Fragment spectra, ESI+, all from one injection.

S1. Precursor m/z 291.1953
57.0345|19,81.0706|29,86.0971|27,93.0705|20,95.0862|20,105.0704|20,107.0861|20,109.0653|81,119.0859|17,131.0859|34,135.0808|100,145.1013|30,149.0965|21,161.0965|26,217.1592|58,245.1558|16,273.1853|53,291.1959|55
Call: Mass differences fit H2O to 273.1853. Low-mass fragments fit 145.1013 C11H13+, 131.0859 C10H11+, 119.0859 C9H11+, 107.0861 C8H11+, 105.0704 C8H9+, 95.0862 C7H11+, 93.0705 C7H9+, 86.0971 C5H12N+, 81.0706 C6H9+, 57.0345 C3H5O+. Often a marker: 86.0971 (leucine or isoleucine immonium); isomers are possible. Retention time: 613 s.

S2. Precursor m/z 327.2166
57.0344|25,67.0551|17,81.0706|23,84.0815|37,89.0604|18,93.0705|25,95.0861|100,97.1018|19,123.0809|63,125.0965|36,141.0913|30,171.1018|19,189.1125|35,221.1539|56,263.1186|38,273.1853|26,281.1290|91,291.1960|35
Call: Mass differences fit 2 H2O to 291.1960, 3 H2O to 273.1853. Low-mass fragments fit 97.1018 C7H13+, 95.0861 C7H11+, 93.0705 C7H9+, 89.0604 C4H9O2+, 84.0815 C5H10N+, 81.0706 C6H9+, 67.0551 C5H7+, 57.0344 C3H5O+. Often a marker: 89.0604 (polyethylene glycol unit), 84.0815 (lysine or pipecolate immonium); isomers are possible. Retention time: 613 s.

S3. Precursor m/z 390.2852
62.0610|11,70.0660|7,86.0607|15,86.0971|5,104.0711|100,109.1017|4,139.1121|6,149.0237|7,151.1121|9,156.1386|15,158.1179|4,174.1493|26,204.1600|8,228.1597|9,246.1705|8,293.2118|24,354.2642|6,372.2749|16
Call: Tentative composition C20H40NO6+. This scan alone may not settle the call. Retention time: 613 s.
Peaks:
372.2749: C20H38NO5+ (H2O lost)
354.2642: C20H36NO4+ (2 H2O lost)
293.2118: C18H29O3+ (C2H11NO3 lost)
246.1705: C12H24NO4+
228.1597: C12H22NO3+
204.1600: C10H22NO3+
174.1493: C9H20NO2+
158.1179: C8H16NO2+
156.1386: C9H18NO+
151.1121: C10H15O+
149.0237: C8H5O3+
139.1121: C9H15O+
104.0711: C4H10NO2+
86.0971: C5H12N+
86.0607: C4H8NO+
70.0660: C4H8N+
62.0610: C2H8NO+

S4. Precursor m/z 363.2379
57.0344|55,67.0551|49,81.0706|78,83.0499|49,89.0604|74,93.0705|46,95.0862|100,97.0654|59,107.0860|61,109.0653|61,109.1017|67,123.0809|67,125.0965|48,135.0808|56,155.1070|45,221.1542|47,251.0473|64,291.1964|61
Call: Tentative composition C18H35O7+. Retention time: 613 s.
Peaks:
291.1964: C18H27O3+ (H8O4 lost)
155.1070: C9H15O2+
135.0808: C9H11O+
125.0965: C8H13O+
123.0809: C8H11O+
109.1017: C8H13+
109.0653: C7H9O+
107.0860: C8H11+
97.0654: C6H9O+
95.0862: C7H11+
93.0705: C7H9+
89.0604: C4H9O2+
83.0499: C5H7O+
81.0706: C6H9+
67.0551: C5H7+
57.0344: C3H5O+

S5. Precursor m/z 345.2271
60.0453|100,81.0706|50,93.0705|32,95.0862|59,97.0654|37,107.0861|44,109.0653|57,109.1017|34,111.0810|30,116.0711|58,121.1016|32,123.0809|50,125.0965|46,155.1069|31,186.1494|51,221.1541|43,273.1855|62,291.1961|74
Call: Mass differences fit 3 H2O to 291.1961. Low-mass fragments fit 121.1016 C9H13+, 116.0711 C5H10NO2+, 109.1017 C8H13+, 107.0861 C8H11+, 95.0862 C7H11+, 93.0705 C7H9+, 81.0706 C6H9+, 60.0453 C2H6NO+. Retention time: 614 s.

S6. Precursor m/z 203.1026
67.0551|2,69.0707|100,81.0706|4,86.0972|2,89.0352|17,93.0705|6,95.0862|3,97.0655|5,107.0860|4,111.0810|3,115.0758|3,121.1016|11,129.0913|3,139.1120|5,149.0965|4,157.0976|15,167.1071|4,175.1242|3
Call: C8H15N2O4+; most likely C8H14N2O4 as [M+H]+. No structure assigned. Retention time: 614 s.
Ranked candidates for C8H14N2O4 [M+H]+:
0.15 CCC(C)C(NC(=O)C(N)=O)C(=O)O (in silico)
0.85 other
Peaks:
157.0976: C7H13N2O2+ (CH2O2 lost)
97.0655: C6H9O+
93.0705: C7H9+
89.0352: C2H5N2O2+
81.0706: C6H9+
69.0707: C5H9+

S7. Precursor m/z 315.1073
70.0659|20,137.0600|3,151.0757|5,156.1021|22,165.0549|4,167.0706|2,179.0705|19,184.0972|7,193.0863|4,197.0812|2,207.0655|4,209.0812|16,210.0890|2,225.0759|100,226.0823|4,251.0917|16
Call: Mass differences fit CH2O2 + H2O to 251.0917. Low-mass fragments fit 70.0659 C4H8N+. Often a marker: 70.0659 (proline immonium); isomers are possible. Retention time: 614 s.

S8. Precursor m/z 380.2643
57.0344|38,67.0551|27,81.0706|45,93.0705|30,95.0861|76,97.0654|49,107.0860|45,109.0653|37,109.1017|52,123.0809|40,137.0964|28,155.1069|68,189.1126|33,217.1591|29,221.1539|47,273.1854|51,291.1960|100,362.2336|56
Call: C18H38NO7+; most likely C18H34O7 as [M+NH4]+. No structure assigned. Retention time: 614 s.
Peaks:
291.1960: C18H27O3+ (H11NO4 lost)
217.1591: C15H21O+
189.1126: C9H17O4+
155.1069: C9H15O2+
137.0964: C9H13O+
123.0809: C8H11O+
109.1017: C8H13+
109.0653: C7H9O+
107.0860: C8H11+
97.0654: C6H9O+
95.0861: C7H11+
93.0705: C7H9+
81.0706: C6H9+
67.0551: C5H7+
57.0344: C3H5O+

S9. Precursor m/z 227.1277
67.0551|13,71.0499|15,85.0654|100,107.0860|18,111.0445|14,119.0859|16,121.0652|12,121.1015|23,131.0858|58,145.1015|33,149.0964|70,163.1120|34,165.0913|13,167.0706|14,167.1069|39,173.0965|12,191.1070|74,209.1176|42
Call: Likely 12-hydroxyjasmonic acid, O=C(O)CC1CCC(=O)C1CC=CCCO or a close isomer (C12H18O4, [M+H]+). Class: Fatty Acyls. Retention time: 614 s.
Ranked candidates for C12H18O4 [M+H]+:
0.44 12-hydroxyjasmonic acid, O=C(O)CC1CCC(=O)C1CC=CCCO
0.03 5-[2-(5-acetyloxolan-2-yl)ethyl]oxolan-2-one, CC(=O)C1CCC(CCC2CCC(=O)O2)O1
0.53 other
Peaks:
209.1176: C12H17O3+ (H2O lost)
191.1070: C12H15O2+ (2 H2O lost)
173.0965: C12H13O+ (3 H2O lost)
167.1069: C10H15O2+ (C2H4O2 lost)
167.0706: C9H11O3+ (C3H8O lost)
165.0913: C10H13O2+ (C2H6O2 lost)
163.1120: C11H15O+ (CH2O2 + H2O lost)
149.0964: C10H13O+ (C2H6O3 lost)
145.1015: C11H13+ (CH6O4 lost)
131.0858: C10H11+ (C2H8O4 lost)
121.1015: C9H13+
121.0652: C8H9O+
119.0859: C9H11+
111.0445: C6H7O2+
107.0860: C8H11+
85.0654: C5H9O+
71.0499: C4H7O+
67.0551: C5H7+

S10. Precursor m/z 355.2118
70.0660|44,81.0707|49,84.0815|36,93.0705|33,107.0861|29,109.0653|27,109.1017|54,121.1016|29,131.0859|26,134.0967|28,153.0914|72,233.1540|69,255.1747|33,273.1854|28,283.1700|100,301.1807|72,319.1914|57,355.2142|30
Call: Mass differences fit 2 H2O to 319.1914, 3 H2O to 301.1807. Low-mass fragments fit 134.0967 C9H12N+, 131.0859 C10H11+, 121.1016 C9H13+, 109.1017 C8H13+, 107.0861 C8H11+, 93.0705 C7H9+, 84.0815 C5H10N+, 81.0707 C6H9+, 70.0660 C4H8N+. Often a marker: 84.0815 (lysine or pipecolate immonium), 70.0660 (proline immonium); isomers are possible. Candidate ion formulas, none certain: C20H27N4O2+, score 0.38. Retention time: 615 s.

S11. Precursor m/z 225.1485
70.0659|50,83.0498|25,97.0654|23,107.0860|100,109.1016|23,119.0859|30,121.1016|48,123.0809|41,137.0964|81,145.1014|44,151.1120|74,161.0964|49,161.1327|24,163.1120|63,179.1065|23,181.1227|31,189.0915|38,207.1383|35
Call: Mass differences fit H2O to 207.1383, C2H6O to 179.1065, CH2O2 + H2O to 161.1327. Low-mass fragments fit 161.1327 C12H17+, 121.1016 C9H13+, 119.0859 C9H11+, 109.1016 C8H13+, 107.0860 C8H11+, 83.0498 C5H7O+. Retention time: 616 s.

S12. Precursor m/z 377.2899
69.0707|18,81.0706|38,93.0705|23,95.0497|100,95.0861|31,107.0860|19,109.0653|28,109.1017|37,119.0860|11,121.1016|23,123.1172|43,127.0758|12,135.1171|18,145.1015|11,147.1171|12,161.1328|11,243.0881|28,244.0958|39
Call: Low-mass fragments fit 161.1328 C12H17+, 147.1171 C11H15+, 145.1015 C11H13+, 135.1171 C10H15+, 123.1172 C9H15+, 121.1016 C9H13+, 119.0860 C9H11+, 109.1017 C8H13+, 107.0860 C8H11+, 95.0861 C7H11+, 93.0705 C7H9+, 81.0706 C6H9+, 69.0707 C5H9+. Retention time: 616 s.

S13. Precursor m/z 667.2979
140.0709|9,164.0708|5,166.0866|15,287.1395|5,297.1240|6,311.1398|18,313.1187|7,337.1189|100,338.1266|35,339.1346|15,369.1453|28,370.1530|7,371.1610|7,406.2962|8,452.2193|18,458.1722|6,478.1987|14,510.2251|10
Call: C34H43N4O10+; most likely C34H42N4O10 as [M+H]+. No structure assigned. Retention time: 616 s.
Peaks:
510.2251: C27H32N3O7+
478.1987: C26H28N3O6+
458.1722: C26H24N3O5+
452.2193: C25H30N3O5+
371.1610: C20H23N2O5+
370.1530: C17H24NO8+
369.1453: C20H21N2O5+
339.1346: C19H19N2O4+
338.1266: C16H20NO7+
337.1189: C19H17N2O4+
313.1187: C17H17N2O4+
311.1398: C18H19N2O3+
297.1240: C17H17N2O3+
287.1395: C16H19N2O3+
166.0866: C9H12NO2+
164.0708: C9H10NO2+
140.0709: C7H10NO2+

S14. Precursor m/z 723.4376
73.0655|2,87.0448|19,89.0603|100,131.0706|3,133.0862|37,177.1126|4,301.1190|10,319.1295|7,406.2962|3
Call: Likely HO-PEG16-OH, OCCOCCOCCOCCOCCOCCOCCOCCOCCOCCOCCOCCOCCOCCOCCOCCO (C32H66O17, [M+H]+). Class: Organooxygen compounds. Retention time: 616 s.
Ranked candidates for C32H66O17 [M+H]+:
0.75 HO-PEG16-OH, OCCOCCOCCOCCOCCOCCOCCOCCOCCOCCOCCOCCOCCOCCOCCOCCO
0.25 other
Peaks:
133.0862: C6H13O3+ (*CCOCCOCCO)
89.0603: C4H9O2+ (*CCOCCO)
87.0448: C4H7O2+

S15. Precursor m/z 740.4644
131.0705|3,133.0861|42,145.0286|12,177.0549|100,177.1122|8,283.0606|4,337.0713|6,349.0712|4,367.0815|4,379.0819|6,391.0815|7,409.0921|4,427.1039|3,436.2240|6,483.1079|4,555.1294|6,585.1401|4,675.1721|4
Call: Likely HO-PEG16-OH, OCCOCCOCCOCCOCCOCCOCCOCCOCCOCCOCCOCCOCCOCCOCCOCCO (C32H66O17, [M+NH4]+). Class: Organooxygen compounds. This scan alone may not settle the call. Retention time: 617 s.
Ranked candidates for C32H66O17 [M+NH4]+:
0.76 HO-PEG16-OH, OCCOCCOCCOCCOCCOCCOCCOCCOCCOCCOCCOCCOCCOCCOCCOCCO
0.24 other
Peaks:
177.1122: C8H17O4+ (*CCOCCOCCOCCO)
177.0549: C10H9O3+
145.0286: C9H5O2+
133.0861: C6H13O3+ (*CCOCCOCCO)

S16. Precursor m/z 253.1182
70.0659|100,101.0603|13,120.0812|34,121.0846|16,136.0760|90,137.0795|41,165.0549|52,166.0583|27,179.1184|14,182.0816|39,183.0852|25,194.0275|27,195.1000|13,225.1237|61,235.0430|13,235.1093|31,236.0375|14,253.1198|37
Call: C12H17N2O4+; most likely C12H16N2O4 as [M+H]+. No structure assigned. Class: Carboxylic acids and derivatives. Retention time: 617 s.
Ranked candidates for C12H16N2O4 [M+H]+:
0.38 CC(N)C(=O)NC(Cc1ccc(O)cc1)C(=O)O
0.07 H-Beta-Ala-Tyr-OH, NCCC(=O)NC(Cc1ccc(O)cc1)C(=O)O
0.06 CNCC(=O)NC(Cc1ccc(O)cc1)C(=O)O
0.49 other
Peaks:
253.1198: precursor
235.1093: C12H15N2O3+ (H2O lost)
225.1237: C11H17N2O3+ (CO lost)
182.0816: C9H12NO3+ (C3H5NO lost)
179.1184: C10H15N2O+ (C2H2O3 lost)
165.0549: C9H9O3+ (C3H8N2O lost)
136.0760: C8H10NO+
120.0812: C8H10N+
101.0603: C5H9O2+
70.0659: C4H8N+

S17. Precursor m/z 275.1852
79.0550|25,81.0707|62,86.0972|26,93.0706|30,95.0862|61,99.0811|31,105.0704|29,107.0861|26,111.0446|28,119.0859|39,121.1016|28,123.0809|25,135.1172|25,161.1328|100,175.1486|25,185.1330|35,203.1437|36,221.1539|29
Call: Mass differences fit 3 H2O to 221.1539. Low-mass fragments fit 135.1172 C10H15+, 121.1016 C9H13+, 107.0861 C8H11+, 105.0704 C8H9+, 95.0862 C7H11+, 93.0706 C7H9+, 86.0972 C5H12N+, 81.0707 C6H9+, 79.0550 C6H7+. Often a marker: 86.0972 (leucine or isoleucine immonium); isomers are possible. Retention time: 618 s.

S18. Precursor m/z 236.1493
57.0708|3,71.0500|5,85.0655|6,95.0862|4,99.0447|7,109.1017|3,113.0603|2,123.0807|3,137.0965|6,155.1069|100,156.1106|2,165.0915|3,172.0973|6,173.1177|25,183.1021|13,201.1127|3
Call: Tentative composition C10H22NO5+. Retention time: 619 s.
Peaks:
183.1021: C10H15O3+ (2 H2O + NH3 lost)
173.1177: C9H17O3+ (CH5NO2 lost)
172.0973: C8H14NO3+ (C2H8O2 lost)
155.1069: C9H15O2+ (CH7NO3 lost)
137.0965: C9H13O+ (CH9NO4 lost)
99.0447: C5H7O2+
95.0862: C7H11+
85.0655: C5H9O+
71.0500: C4H7O+

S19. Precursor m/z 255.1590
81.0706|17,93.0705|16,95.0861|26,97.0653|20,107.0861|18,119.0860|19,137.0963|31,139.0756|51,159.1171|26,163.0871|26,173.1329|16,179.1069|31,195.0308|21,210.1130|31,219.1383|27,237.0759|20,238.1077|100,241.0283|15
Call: Tentative composition C14H23O4+. Retention time: 619 s.
Peaks:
219.1383: C14H19O2+ (2 H2O lost)
179.1069: C11H15O2+ (C3H8O2 lost)
173.1329: C13H17+ (CH6O4 lost)
159.1171: C12H15+ (C2H8O4 lost)
139.0756: C8H11O2+
137.0963: C9H13O+
119.0860: C9H11+
107.0861: C8H11+
97.0653: C6H9O+
95.0861: C7H11+
93.0705: C7H9+
81.0706: C6H9+

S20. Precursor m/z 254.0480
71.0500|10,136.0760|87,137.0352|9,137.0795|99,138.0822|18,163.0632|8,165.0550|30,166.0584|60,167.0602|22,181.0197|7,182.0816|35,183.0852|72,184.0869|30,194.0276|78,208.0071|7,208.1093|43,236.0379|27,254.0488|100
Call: Reads as metal adduct ion. Retention time: 619 s.

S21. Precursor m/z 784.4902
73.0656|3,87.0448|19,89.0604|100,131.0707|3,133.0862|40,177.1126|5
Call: Likely HO-PEG17-OH, OCCOCCOCCOCCOCCOCCOCCOCCOCCOCCOCCOCCOCCOCCOCCOCCOCCO (C34H70O18, [M+NH4]+). Retention time: 620 s.
Ranked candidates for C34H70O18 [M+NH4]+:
0.87 HO-PEG17-OH, OCCOCCOCCOCCOCCOCCOCCOCCOCCOCCOCCOCCOCCOCCOCCOCCOCCO
0.13 other
Peaks:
177.1126: C8H17O4+ (*CCOCCOCCOCCO)
133.0862: C6H13O3+ (*CCOCCOCCO)
89.0604: C4H9O2+ (*CCOCCO)
87.0448: C4H7O2+

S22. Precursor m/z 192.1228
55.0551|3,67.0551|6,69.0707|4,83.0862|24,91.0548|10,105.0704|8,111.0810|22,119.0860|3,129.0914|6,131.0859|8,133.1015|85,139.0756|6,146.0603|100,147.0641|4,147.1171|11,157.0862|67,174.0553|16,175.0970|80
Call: Ion formula C8H18NO4+; adduct and structure open. Much of the strong signal is not assigned to this ion. Retention time: 620 s.

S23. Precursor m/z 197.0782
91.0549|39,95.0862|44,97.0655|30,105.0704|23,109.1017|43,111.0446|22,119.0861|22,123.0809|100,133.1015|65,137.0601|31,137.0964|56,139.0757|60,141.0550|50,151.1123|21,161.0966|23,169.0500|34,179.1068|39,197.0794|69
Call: C8H14NaO4+; most likely C8H14O4 as [M+Na]+. No structure assigned. Retention time: 620 s.
Peaks:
197.0794: precursor
141.0550: C7H9O3+ (CH5NaO lost)
139.0757: C8H11O2+ (H3NaO2 lost)
137.0601: C8H9O2+ (H5NaO2 lost)
123.0809: C8H11O+ (H3NaO3 lost)
111.0446: C6H7O2+ (C2H7NaO2 lost)
105.0704: C8H9+ (H5NaO4 lost)
97.0655: C6H9O+
95.0862: C7H11+
91.0549: C7H7+

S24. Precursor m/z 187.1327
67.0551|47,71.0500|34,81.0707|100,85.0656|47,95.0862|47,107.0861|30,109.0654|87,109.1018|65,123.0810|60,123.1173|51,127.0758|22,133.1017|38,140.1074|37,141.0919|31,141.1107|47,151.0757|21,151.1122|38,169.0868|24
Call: C10H19O3+; most likely C10H18O3 as [M+H]+. No structure assigned. Retention time: 621 s.
Peaks:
151.1122: C10H15O+ (2 H2O lost)
141.0919: C8H13O2+ (C2H6O lost)
133.1017: C10H13+ (3 H2O lost)
127.0758: C7H11O2+ (C3H8O lost)
123.1173: C9H15+ (CH2O2 + H2O lost)
123.0810: C8H11O+ (C2H8O2 lost)
109.1018: C8H13+ (C2H6O3 lost)
109.0654: C7H9O+ (C3H10O2 lost)
107.0861: C8H11+ (C2H8O3 lost)
95.0862: C7H11+ (C3H8O3 lost)
85.0656: C5H9O+
81.0707: C6H9+
71.0500: C4H7O+
67.0551: C5H7+

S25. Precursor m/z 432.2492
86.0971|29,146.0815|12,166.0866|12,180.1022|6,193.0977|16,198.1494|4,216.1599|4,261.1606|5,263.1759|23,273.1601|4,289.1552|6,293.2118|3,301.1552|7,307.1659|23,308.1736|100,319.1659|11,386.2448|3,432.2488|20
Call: Tentative composition C23H34N3O5+. Another ion of the same compound would help confirm this. Retention time: 621 s.
Peaks:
432.2488: precursor
319.1659: C17H23N2O4+
308.1736: C16H24N2O4+•
307.1659: C16H23N2O4+
301.1552: C17H21N2O3+
289.1552: C16H21N2O3+
273.1601: C16H21N2O2+
263.1759: C15H23N2O2+
261.1606: C15H21N2O2+
216.1599: C11H22NO3+
198.1494: C11H20NO2+
193.0977: C10H13N2O2+
180.1022: C10H14NO2+
166.0866: C9H12NO2+
146.0815: C6H12NO3+
86.0971: C5H12N+

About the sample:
Organism: Mus musculus
MS platform: Q-Exactive
Study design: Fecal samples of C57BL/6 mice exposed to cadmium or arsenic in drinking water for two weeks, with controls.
Sample metadata: strain: C57BL/6; medium: drinking water; time: 2 weeks exposure; material: feces; method: nanoLC Q-Exactive positive DDA
Title: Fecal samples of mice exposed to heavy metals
Keywords: C57BL/6, heavy metal exposure, gut microbiome, gut metabolites
Repository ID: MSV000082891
